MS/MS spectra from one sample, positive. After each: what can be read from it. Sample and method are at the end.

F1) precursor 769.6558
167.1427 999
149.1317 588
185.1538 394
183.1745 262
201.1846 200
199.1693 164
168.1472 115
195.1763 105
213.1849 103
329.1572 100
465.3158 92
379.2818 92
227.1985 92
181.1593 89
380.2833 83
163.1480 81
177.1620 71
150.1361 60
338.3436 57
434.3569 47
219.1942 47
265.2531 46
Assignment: Best ion formula, uncertain: C46H89O8+. It comes off at 346 s.
Fragment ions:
  m/z 265.2531 C18H33O+
  m/z 213.1849 C13H25O2+
  m/z 201.1846 C12H25O2+
  m/z 199.1693 C12H23O2+
  m/z 185.1538 C11H21O2+
  m/z 183.1745 C12H23O+
  m/z 181.1593 C12H21O+
  m/z 167.1427 C11H19O+
  m/z 163.1480 C12H19+
  m/z 149.1317 C11H17+

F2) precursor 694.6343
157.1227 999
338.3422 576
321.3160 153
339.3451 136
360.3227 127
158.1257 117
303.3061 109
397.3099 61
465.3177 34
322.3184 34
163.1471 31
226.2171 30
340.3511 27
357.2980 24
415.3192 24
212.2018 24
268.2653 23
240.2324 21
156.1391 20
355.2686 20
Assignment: Best ion formula, uncertain: C43H84NO5+. This scan alone may not settle the call. It comes off at 346 s.
Fragment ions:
  m/z 338.3422 C22H44NO+
  m/z 321.3160 C22H41O+
  m/z 157.1227 C9H17O2+

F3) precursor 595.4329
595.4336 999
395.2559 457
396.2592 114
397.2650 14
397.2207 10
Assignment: Ion C36H60NaO5+, likely [M+Na]+ of C36H60O5; structure open. Likely class: Steroids and steroid derivatives. This ion alone may not settle the call. It comes off at 348 s.
Fragment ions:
  m/z 595.4336 C36H60NaO5+ (precursor)
  m/z 395.2559 C24H36NaO3+

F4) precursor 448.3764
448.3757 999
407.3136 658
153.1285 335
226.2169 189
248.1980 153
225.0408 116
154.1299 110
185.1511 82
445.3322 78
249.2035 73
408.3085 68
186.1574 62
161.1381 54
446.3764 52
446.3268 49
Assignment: Ion formula C26H51NNaO3+; adduct and structure open. This ion alone may not settle the call. It comes off at 371 s.

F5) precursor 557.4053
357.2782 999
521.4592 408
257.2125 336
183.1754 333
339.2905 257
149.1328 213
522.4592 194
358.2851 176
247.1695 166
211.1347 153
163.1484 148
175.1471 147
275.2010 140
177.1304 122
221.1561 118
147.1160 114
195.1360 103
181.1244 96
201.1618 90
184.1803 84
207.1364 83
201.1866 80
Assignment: Best ion formula, uncertain: C31H57O8+. It comes off at 375 s.

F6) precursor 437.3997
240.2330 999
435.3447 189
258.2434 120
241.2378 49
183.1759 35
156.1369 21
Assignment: Best ion formula, uncertain: C28H53O3+. This ion alone may not settle the call. Much of the strong signal is not assigned to this ion. It comes off at 398 s.

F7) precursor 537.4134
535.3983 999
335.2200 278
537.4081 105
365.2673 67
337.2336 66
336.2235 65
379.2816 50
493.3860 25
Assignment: Candidate ion formulas, none certain: C30H58NaO6+ 0.22. It comes off at 410 s.

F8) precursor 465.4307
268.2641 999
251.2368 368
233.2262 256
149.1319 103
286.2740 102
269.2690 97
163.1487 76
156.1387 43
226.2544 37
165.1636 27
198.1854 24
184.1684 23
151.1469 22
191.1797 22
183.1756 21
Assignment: Best ion formula, uncertain: C30H57O3+. Much of the strong signal is not assigned to this ion. It comes off at 423 s.

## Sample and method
MS platform: maXis
Preparation in this study: Chemically synthesized acyl ester mixtures; LC-MS/MS on Bruker maXis HD Q-ToF, Kinetex polar C18 column, water/acetonitrile with 0.1% formic acid gradient, positive mode.
Method: LC-MS/MS, maXis Q-ToF, positive mode
Run type: standard
Material: synthetic acyl ester mixture with fatty acid C12:0
Dataset: Synthetic mixtures of acyl esters
